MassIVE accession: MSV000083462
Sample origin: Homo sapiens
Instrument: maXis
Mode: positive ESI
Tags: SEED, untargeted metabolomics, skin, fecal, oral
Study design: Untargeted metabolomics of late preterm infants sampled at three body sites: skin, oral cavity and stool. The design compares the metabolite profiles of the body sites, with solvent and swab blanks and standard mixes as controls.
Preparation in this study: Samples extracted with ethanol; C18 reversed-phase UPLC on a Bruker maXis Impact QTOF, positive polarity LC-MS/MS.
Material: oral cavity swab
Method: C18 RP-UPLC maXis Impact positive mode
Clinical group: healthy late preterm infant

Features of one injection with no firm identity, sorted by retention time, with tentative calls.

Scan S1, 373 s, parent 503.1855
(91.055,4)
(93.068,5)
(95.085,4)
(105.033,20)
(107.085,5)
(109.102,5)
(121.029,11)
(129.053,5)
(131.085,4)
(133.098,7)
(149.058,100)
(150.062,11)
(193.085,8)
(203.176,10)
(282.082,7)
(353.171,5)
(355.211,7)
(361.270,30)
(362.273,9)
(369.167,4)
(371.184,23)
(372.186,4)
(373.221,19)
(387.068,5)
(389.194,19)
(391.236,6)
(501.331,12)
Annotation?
Best ion formula, uncertain: C26H31O10+. This scan alone may not settle the call.
Candidates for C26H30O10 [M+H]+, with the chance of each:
O=C(CCC(=O)OCCOCCOC(=O)c1ccccc1)OCCOCCOC(=O)c1ccccc1 (in silico) (10%)
not listed (90%)
Peaks:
91.055 = C7H7+
93.068 = C7H9+
95.085 = C7H11+
105.033 = C7H5O+
107.085 = C8H11+
109.102 = C8H13+
121.029 = C7H5O2+
131.085 = C10H11+
149.058 = C9H9O2+
193.085 = C11H13O3+
369.167 = C22H25O5+
371.184 = C22H27O5+
387.068 = C19H15O9+
389.194 = C22H29O6+

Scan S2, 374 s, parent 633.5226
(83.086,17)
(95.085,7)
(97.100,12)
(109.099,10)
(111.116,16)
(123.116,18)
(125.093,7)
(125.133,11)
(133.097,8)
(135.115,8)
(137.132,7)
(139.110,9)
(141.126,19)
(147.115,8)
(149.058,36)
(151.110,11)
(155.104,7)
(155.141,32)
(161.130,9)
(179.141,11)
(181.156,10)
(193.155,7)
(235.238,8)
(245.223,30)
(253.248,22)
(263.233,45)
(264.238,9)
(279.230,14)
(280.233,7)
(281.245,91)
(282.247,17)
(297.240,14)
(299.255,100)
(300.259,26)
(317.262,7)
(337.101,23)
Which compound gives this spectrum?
Best ion formula, uncertain: C36H73O8+. This scan alone may not settle the call. Some main peaks are unassigned, so the spectrum may be mixed.

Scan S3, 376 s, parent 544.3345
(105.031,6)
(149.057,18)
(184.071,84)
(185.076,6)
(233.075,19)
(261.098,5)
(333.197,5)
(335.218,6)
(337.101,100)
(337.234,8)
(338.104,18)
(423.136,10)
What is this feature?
The ion is C28H51NO7P+. This scan alone may not settle the call.

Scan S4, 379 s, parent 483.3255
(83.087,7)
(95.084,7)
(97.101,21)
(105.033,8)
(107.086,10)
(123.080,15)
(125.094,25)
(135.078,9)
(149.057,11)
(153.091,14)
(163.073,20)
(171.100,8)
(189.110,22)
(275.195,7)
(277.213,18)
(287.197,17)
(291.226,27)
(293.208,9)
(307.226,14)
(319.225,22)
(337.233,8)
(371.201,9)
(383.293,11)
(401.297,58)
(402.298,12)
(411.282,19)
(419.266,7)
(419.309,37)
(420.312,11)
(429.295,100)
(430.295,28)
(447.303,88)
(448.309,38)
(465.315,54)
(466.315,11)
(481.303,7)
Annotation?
Formula candidates: C29H43N2O4+, score 0.53. The first would be C29H42N2O4 as [M+H]+. Under C29H43N2O4+: main product ions: 465.315 C29H41N2O3+, 447.303 C29H39N2O2+, 429.295 C29H37N2O+, 419.309 C28H39N2O+, 419.266 C27H35N2O2+, 411.282 C29H35N2+, 401.297 C28H37N2+, 371.201 C21H27N2O4+, 319.225 C20H31O3+, 307.226 C19H31O3+, 291.226 C14H31N2O4+, 287.197 C14H27N2O4+, 277.213 C13H29N2O4+, 275.195 C13H27N2O4+, 163.073 C5H11N2O4+, 153.091 C9H13O2+, 149.057 C4H9N2O4+, 135.078 C4H11N2O3+, 123.080 C8H11O+, 107.086 C8H11+, 105.033 C7H5O+, 97.101 C7H13+, 95.084 C7H11+, 83.087 C6H11+. Losses from the precursor: H2O to 465.315, 2 H2O to 447.303, 3 H2O to 429.295, CH2O2 + H2O to 419.309.

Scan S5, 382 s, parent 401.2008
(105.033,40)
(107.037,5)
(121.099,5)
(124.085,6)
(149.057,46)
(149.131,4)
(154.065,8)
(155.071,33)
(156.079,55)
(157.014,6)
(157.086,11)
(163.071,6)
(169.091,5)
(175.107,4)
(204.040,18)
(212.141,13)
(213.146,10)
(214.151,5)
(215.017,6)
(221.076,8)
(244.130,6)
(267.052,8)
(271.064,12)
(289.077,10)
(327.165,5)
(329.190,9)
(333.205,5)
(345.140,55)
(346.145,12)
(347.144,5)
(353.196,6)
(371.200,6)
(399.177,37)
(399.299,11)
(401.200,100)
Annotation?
Losses from the precursor: CH4S to 353.196, C4H8 to 345.140.

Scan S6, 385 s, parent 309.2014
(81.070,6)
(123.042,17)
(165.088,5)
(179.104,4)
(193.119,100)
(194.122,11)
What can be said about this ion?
Formula candidates: C13H29N2O6+, score 0.75. The first would be C13H28N2O6 as [M+H]+. Under C13H29N2O6+: peaks explained: 193.119 C7H17N2O4+, 179.104 C6H15N2O4+, 165.088 C5H13N2O4+, 123.042 C7H7O2+, 81.070 C6H9+.

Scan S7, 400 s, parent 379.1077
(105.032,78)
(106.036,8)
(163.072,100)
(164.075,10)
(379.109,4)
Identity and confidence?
Formula candidates: C16H19N4O5S+, score 0.27.

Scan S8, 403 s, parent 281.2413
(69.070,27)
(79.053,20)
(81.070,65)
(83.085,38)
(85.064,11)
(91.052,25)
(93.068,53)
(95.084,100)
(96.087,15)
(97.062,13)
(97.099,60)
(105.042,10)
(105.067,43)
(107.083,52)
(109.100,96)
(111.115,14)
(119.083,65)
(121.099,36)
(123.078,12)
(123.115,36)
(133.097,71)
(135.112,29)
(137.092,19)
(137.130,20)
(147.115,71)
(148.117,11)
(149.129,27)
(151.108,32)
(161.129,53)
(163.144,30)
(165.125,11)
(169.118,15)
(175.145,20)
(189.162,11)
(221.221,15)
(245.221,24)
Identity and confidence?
Losses from the precursor: 2 H2O to 245.221, C2H4O2 to 221.221. Small ions: 69.070 C5H9+.

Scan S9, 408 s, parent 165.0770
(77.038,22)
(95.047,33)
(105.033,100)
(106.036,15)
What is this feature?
Formula candidates: C7H9N4O+, score 0.84.

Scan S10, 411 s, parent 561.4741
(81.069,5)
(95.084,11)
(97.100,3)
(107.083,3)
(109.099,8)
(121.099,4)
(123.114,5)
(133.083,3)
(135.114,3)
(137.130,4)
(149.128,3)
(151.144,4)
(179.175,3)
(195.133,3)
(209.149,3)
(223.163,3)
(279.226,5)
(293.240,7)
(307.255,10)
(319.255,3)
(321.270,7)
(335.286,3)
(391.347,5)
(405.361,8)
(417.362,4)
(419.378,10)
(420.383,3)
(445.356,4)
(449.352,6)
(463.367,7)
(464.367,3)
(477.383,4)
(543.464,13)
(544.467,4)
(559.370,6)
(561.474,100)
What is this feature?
Losses from the precursor: H2O to 543.464. Small ions: 97.100 C7H13+.

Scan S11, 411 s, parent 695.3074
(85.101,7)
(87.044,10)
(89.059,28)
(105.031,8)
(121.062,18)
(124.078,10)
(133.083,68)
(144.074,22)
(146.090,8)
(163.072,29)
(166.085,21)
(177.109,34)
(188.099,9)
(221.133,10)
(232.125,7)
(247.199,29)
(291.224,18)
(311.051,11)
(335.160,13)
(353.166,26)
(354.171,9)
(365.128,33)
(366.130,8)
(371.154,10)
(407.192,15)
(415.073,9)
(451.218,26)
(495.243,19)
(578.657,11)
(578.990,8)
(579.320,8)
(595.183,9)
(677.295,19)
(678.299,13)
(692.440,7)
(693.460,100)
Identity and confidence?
Losses from the precursor: H2O to 677.295. Small ions: 124.078 C7H10NO+, 89.059 C4H9O2+, 87.044 C4H7O2+, 85.101 C6H13+. Possible markers: 89.059 (polyethylene glycol unit).

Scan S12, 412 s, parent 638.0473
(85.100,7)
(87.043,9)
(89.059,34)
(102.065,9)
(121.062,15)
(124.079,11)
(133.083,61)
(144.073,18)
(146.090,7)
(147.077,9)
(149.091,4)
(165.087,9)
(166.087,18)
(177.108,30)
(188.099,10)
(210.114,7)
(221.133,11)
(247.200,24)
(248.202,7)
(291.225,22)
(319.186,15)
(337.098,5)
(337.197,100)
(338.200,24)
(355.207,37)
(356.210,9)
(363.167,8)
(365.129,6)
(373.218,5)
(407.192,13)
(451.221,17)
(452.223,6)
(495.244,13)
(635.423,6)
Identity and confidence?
Small ions: 89.059 C4H9O2+, 87.043 C4H7O2+, 85.100 C6H13+. Possible markers: 89.059 (polyethylene glycol unit).

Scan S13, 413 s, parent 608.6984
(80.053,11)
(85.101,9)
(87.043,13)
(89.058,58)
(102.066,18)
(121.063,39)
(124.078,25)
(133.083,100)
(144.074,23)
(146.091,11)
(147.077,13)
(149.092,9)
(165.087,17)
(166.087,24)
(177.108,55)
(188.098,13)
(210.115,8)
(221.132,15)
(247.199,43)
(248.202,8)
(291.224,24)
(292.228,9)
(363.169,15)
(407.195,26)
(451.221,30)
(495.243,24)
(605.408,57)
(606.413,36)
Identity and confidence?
Small ions: 146.091 C5H12N3O2+, 89.058 C4H9O2+, 87.043 C4H7O2+, 85.101 C6H13+. Possible markers: 89.058 (polyethylene glycol unit).

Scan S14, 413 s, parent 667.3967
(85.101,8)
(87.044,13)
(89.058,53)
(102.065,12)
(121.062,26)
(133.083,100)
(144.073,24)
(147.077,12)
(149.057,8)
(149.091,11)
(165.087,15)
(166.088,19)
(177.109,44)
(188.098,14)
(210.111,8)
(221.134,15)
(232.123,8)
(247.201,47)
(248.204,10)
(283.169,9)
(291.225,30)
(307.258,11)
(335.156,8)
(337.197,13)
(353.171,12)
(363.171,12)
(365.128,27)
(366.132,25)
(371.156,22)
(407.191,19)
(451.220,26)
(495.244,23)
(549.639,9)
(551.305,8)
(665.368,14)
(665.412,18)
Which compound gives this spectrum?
Small ions: 149.091 C5H13N2O3+, 87.044 C4H7O2+, 85.101 C6H13+.

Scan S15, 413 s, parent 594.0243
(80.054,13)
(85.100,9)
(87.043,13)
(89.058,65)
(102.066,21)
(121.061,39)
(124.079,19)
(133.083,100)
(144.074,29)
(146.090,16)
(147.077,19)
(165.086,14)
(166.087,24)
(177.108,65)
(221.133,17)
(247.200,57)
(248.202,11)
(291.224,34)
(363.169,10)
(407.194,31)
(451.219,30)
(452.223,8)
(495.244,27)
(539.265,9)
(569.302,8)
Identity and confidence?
Small ions: 89.058 C4H9O2+, 87.043 C4H7O2+, 85.100 C6H13+. Possible markers: 89.058 (polyethylene glycol unit).
